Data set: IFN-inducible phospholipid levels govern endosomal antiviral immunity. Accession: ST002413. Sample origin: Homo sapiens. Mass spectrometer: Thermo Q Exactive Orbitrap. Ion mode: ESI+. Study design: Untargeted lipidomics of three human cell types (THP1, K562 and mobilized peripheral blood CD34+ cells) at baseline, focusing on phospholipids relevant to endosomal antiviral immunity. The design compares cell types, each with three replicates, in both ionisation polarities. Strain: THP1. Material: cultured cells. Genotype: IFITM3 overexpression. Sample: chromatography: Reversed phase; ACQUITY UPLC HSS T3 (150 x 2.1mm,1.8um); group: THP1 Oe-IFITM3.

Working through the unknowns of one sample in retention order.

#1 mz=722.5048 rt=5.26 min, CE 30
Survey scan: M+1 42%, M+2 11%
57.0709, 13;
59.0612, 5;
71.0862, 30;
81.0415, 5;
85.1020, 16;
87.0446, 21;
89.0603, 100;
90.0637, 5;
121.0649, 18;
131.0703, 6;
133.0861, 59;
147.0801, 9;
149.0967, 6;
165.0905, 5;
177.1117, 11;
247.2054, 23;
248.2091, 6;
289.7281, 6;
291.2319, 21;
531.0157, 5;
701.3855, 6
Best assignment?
[M+NH4]+ of C37H68O12; a weak lead is CCCCCCCCCc1ccc(OCCOCCOCCOCCOCCOCCOCCOCCOCCOCCOCCO)cc1 or something close to it. Likely class: Phenol ethers. (p = 0.52).
Peaks: 149.0967: C10H13O+; 147.0801: C10H11O+; 133.0861: C6H13O3+; 131.0703: C6H11O3+; 121.0649: C8H9O+; 89.0603: C4H9O2+; 87.0446: C4H7O2+; 85.1020: C6H13+; 71.0862: C5H11+; 57.0709: C4H9+
Candidates for C37H68O12 [M+NH4]+, with the chance of each: CCCCCCCCCc1ccc(OCCOCCOCCOCCOCCOCCOCCOCCOCCOCCOCCO)cc1 (0.37); CCCCCCC(C)(C)c1ccc(OCCOCCOCCOCCOCCOCCOCCOCCOCCOCCOCCO)cc1 (0.11); CCC(C)CCC(CC)c1ccc(OCCOCCOCCOCCOCCOCCOCCOCCOCCOCCOCCO)cc1 (0.06); something else (0.46)

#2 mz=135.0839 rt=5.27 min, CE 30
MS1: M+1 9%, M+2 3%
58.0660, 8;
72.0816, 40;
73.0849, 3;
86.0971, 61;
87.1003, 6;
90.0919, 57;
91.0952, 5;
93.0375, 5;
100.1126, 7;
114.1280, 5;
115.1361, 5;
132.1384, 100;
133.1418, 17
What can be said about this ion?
Fragments with one fitting formula: 72.0816 C4H10N+. Formula: undetermined. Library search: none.

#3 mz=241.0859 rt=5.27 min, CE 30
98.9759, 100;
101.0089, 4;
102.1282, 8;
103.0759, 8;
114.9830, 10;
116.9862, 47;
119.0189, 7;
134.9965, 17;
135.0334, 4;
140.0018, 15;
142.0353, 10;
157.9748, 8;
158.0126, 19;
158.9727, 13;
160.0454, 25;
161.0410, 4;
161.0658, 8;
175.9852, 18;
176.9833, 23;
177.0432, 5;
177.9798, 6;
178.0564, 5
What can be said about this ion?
Fragments with one fitting formula: 103.0759 C5H11O2+, 102.1282 C6H16N+. Formula: undetermined. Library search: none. The spectrum may be mixed.

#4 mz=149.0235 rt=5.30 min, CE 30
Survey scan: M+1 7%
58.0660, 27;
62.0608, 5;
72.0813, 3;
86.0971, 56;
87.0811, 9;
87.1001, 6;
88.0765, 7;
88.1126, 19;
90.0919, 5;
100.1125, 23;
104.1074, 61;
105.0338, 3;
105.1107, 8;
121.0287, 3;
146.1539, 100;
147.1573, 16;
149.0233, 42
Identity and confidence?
Formula: undetermined. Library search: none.

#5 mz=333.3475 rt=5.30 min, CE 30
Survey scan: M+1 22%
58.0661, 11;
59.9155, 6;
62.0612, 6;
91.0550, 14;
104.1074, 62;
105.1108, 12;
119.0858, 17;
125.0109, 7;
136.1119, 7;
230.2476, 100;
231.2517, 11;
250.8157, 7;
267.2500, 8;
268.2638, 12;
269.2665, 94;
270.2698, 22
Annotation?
Fragments with one fitting formula: 119.0858 C9H11+, 104.1074 C5H14NO+, 91.0550 C7H7+. Often a marker: 104.1074 (choline); isomers are possible. Formula: undetermined. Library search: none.

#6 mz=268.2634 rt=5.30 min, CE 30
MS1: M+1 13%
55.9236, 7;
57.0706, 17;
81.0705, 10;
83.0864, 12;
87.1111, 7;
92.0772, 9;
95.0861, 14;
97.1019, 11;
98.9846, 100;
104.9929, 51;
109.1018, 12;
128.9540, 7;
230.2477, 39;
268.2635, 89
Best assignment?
Ion formula probably C17H34NO+. Possibly formed in the source.

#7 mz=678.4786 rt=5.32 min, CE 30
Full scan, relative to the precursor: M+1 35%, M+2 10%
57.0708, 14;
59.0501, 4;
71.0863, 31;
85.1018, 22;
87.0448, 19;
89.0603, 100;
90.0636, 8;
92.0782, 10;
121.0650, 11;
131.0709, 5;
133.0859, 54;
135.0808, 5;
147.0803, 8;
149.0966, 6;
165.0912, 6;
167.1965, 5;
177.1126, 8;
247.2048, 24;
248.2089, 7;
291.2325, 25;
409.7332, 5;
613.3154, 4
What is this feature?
[M+NH4]+ of C35H64O11; a weak lead is CC(C)CCCCCCc1ccc(OCCOCCOCCOCCOCCOCCOCCOCCOCCOCCO)cc1 or something close to it. (p = 0.52).
Peaks: 291.2325: C19H31O2+; 177.1126: C8H17O4+; 165.0912: C10H13O2+; 149.0966: C10H13O+; 147.0803: C10H11O+; 135.0808: C9H11O+; 133.0859: C6H13O3+; 131.0709: C6H11O3+; 121.0650: C8H9O+; 89.0603: C4H9O2+; 87.0448: C4H7O2+; 85.1018: C6H13+; 71.0863: C5H11+; 59.0501: C3H7O+; 57.0708: C4H9+
Candidates for C35H64O11 [M+NH4]+, with the chance of each: CCCCCCCCCc1ccc(OCCOCCOCCOCCOCCOCCOCCOCCOCCOCCO)cc1 (0.29); CCCCCCC(C)(C)c1ccc(OCCOCCOCCOCCOCCOCCOCCOCCOCCOCCO)cc1 (0.14); CC(C)C(C)CC(C)(C)c1ccc(OCCOCCOCCOCCOCCOCCOCCOCCOCCOCCO)cc1 (0.06); CC(C)CCCCCCc1ccc(OCCOCCOCCOCCOCCOCCOCCOCCOCCOCCO)cc1 (0.03); something else (0.48)

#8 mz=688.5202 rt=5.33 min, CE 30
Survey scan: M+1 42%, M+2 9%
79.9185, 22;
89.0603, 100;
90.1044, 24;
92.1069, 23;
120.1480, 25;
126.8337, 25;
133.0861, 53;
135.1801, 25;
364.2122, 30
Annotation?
Ion formula probably C34H74NO12+. (p = 0.74).
Peaks: 364.2122: C20H30NO5+; 133.0861: C6H13O3+; 89.0603: C4H9O2+

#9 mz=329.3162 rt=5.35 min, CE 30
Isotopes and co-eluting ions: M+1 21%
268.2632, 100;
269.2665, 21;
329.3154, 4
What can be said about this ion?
Ion formula C19H41N2O2+; adduct and structure open. A better scan would help confirm this.

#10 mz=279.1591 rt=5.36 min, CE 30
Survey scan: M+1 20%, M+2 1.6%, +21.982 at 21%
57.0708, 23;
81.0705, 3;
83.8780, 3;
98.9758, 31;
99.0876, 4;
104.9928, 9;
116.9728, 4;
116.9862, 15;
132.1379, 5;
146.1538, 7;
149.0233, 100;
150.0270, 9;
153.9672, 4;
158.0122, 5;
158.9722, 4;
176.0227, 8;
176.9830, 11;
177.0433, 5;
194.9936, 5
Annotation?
[M+H]+ of C16H22O4; best candidate, uncertain: MEHP, CCCCC(CC)COC(=O)c1ccccc1C(=O)O. (p = 0.53).
Peaks: 149.0233: C8H5O3+; 57.0708: C4H9+
Candidates for C16H22O4 [M+H]+, with the chance of each: MEHP, CCCCC(CC)COC(=O)c1ccccc1C(=O)O (0.53); Dibutyl phthalate, CCCCOC(=O)c1ccccc1C(=O)OCCCC (0.08); Octyl hydrogen phthalate, CCCCCCCCOC(=O)c1ccccc1C(=O)O (0.06); Diisobutyl phthalate, CC(C)COC(=O)c1ccccc1C(=O)OCC(C)C (0.04); something else (0.29)

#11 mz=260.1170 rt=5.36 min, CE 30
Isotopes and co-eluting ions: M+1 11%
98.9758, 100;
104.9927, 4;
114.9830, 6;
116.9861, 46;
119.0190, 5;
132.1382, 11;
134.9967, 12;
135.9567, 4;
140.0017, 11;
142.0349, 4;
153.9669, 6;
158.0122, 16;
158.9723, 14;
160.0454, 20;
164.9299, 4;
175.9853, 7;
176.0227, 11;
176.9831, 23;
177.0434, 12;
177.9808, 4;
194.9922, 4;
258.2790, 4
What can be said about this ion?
Reads as calcium adduct ion (CaC10H22NO4+). A better scan would help confirm this. (p = 0.91)

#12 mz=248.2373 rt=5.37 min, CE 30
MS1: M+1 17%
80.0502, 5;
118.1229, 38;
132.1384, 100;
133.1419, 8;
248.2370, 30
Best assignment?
Ion formula probably C17H30N+. Much of the strong signal is not assigned to this ion.

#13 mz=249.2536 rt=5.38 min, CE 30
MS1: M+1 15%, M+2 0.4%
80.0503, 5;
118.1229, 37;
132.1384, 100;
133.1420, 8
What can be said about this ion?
Fragments with one fitting formula: 132.1384 C7H18NO+, 118.1229 C6H16NO+. Formula: undetermined. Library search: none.

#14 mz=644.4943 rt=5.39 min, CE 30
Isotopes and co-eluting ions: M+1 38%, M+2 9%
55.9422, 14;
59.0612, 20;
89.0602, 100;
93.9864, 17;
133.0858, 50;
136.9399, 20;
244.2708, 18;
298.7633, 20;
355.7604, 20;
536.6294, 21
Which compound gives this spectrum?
[M+NH4]+ of C32H66O11; a weak lead is CCCCCCCCCCCCOCCOCCOCCOCCOCCOCCOCCOCCOCCOCCO or something close to it. Much of the strong signal is not assigned to this ion.

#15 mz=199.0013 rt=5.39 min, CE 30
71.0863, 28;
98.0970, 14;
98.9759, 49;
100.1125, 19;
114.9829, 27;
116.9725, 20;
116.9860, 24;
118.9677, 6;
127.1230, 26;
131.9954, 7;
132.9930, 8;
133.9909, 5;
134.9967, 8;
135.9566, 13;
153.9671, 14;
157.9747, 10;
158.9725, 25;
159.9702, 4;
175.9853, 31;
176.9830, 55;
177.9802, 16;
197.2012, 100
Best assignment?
Formula: undetermined. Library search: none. The spectrum may be mixed.

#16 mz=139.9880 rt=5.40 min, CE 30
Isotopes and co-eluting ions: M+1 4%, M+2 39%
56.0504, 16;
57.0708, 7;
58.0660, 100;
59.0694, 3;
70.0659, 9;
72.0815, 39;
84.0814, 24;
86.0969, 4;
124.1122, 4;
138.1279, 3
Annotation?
Formula: undetermined. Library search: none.

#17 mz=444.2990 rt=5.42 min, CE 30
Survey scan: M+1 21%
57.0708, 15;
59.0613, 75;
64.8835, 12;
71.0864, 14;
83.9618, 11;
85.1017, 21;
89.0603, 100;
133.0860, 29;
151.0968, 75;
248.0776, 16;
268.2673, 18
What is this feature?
[M+NH4]+ of C20H42O7S; a weak lead is 2-[2-(2-tetradecoxyethoxy)ethoxy]ethyl hydrogen sulfate, CCCCCCCCCCCCCCOCCOCCOCCOS(=O)(=O)O or something close to it. (p = 0.67).
Peaks: 151.0968: C6H15O4+; 133.0860: C6H13O3+; 89.0603: C4H9O2+; 85.1017: C6H13+; 71.0864: C5H11+; 57.0708: C4H9+
Candidates for C20H42O7S [M+NH4]+, with the chance of each: 2-[2-(2-tetradecoxyethoxy)ethoxy]ethyl hydrogen sulfate, CCCCCCCCCCCCCCOCCOCCOCCOS(=O)(=O)O (0.67); something else (0.33)

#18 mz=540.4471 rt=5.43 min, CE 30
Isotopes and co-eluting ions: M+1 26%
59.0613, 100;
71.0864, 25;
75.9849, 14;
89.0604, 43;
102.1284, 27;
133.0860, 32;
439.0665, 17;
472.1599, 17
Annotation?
Ion formula probably C28H62NO8+. Much of the strong signal is not assigned to this ion.

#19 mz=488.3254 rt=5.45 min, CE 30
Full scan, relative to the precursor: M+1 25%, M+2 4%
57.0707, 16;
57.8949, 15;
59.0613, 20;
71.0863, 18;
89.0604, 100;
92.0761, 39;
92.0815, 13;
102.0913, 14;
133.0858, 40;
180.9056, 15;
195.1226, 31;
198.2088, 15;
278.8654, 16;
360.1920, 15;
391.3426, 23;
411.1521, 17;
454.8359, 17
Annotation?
Fragments with one fitting formula: 89.0604 C4H9O2+, 71.0863 C5H11+. Often a marker: 89.0604 (polyethylene glycol unit); isomers are possible. Formula: undetermined. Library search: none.

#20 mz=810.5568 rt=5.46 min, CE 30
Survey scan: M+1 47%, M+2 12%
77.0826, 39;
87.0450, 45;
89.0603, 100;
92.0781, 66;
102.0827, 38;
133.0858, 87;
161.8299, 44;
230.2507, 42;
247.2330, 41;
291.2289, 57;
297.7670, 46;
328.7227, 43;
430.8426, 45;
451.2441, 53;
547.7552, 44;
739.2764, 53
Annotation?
Ion formula C41H80NO14+; adduct and structure open. A better scan would help confirm this. Much of the strong signal is not assigned to this ion.

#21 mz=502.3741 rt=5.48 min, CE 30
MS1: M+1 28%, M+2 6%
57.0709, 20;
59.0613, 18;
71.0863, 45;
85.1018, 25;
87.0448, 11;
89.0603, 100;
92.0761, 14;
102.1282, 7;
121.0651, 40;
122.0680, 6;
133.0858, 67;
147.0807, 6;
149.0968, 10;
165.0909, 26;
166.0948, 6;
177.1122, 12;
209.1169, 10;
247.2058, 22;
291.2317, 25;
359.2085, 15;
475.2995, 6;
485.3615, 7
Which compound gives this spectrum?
[M+NH4]+ of C27H48O7; a weak lead is CCCCCCCCCc1ccc(OCCOCCOCCOCCOCCOCCO)cc1 or something close to it. Likely class: Benzene and substituted derivatives. (p = 0.51).
Peaks: 359.2085: C18H31O7+; 247.2058: C17H27O+; 165.0909: C10H13O2+; 149.0968: C10H13O+; 147.0807: C10H11O+; 121.0651: C8H9O+; 87.0448: C4H7O2+; 85.1018: C6H13+; 71.0863: C5H11+; 57.0709: C4H9+
Candidates for C27H48O7 [M+NH4]+, with the chance of each: CCCCCCC(C)(C)c1ccc(OCCOCCOCCOCCOCCOCCO)cc1 (0.21); CCCCCCCCCc1ccc(OCCOCCOCCOCCOCCOCCO)cc1 (0.14); something else (0.65)

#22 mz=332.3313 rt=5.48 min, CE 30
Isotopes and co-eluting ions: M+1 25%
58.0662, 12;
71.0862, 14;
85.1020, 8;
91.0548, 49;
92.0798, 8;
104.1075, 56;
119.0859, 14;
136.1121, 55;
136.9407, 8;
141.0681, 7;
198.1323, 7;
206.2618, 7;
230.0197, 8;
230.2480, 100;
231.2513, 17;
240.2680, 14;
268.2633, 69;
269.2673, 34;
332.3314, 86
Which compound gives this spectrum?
Fragments with one fitting formula: 136.1121 C9H14N+, 119.0859 C9H11+, 104.1075 C5H14NO+, 91.0548 C7H7+, 85.1020 C6H13+, 71.0862 C5H11+. Often a marker: 104.1075 (choline), 91.0548 (benzyl or tropylium); isomers are possible. Formula: undetermined. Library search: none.
